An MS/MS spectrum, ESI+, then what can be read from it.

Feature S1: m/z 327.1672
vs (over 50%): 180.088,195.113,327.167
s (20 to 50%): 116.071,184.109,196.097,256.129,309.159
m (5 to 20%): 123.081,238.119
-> C14H23N4O5+; most likely C14H22N4O5 as [M+H]+. No structure assigned. A better scan would help confirm this. It comes off at 45 s.
Peak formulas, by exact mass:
  327.167 C14H23N4O5+ precursor
  256.129 C11H18N3O4+ loss of C3H5NO
  238.119 C11H16N3O3+ loss of C3H7NO2
  196.097 C10H14NO3+
  195.113 C10H15N2O2+
  180.088 C6H14NO5+
  116.071 C5H10NO2+

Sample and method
Species: Homo sapiens
MS platform: maXis
Study design: Untargeted LC-MS/MS of human fecal swab extracts to test swab collection and wash extraction for a feeding study. Samples are fecal swabs, run with extraction blanks and standard mixes.
Preparation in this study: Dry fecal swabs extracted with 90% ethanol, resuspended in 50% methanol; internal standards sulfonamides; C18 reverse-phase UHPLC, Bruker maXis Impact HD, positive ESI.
Material: feces (swab extract)
Extract: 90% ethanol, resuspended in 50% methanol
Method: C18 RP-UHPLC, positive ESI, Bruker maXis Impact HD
Dataset: feeding study
MassIVE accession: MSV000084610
